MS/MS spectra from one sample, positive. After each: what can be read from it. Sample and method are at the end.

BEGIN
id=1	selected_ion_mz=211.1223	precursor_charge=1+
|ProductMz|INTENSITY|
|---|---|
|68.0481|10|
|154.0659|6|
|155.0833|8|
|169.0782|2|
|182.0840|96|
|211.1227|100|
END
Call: [M+H]+ of C14H14N2; best candidate, uncertain: 3-Amino-9-ethylcarbazole, CCn1c2ccccc2c2cc(N)ccc21. (p = 0.66). RT = 5.1 min.
Peak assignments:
- 182.0840: C12H10N2+•
- 211.1227: precursor
Structure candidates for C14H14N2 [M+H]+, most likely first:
- 3-Amino-9-ethylcarbazole, CCn1c2ccccc2c2cc(N)ccc21 66%
- 1-propyl-9H-pyrido[3,4-b]indole, CCCc1nccc2c1[nH]c1ccccc12 6%
- something else 28%

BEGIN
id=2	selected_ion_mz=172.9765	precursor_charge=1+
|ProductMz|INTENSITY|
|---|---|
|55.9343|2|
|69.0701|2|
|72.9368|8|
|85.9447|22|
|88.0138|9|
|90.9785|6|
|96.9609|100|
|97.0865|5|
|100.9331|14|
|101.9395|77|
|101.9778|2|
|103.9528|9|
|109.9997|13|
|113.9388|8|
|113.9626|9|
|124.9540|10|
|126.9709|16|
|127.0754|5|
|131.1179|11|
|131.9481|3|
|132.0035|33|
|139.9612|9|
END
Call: Reads as inorganic or metal-containing ion. (p = 0.80). RT = 5.2 min

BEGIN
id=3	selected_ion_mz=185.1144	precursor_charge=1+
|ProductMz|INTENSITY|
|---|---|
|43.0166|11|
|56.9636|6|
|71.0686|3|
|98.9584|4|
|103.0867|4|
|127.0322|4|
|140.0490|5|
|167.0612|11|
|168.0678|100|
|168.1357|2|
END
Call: Reads as inorganic or metal-containing ion. This scan alone may not settle the call. (p = 0.78). RT = 4.9 min

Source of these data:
Species: Aspergillus section Flavi
Mass spectrometer: Agilent Quadrupole Time-of-Flight LC/MS
Material: agar culture plugs
Medium: Czapek yeast agar (CYA)
Extract: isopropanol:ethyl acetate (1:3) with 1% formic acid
Time: 7 days
Dataset: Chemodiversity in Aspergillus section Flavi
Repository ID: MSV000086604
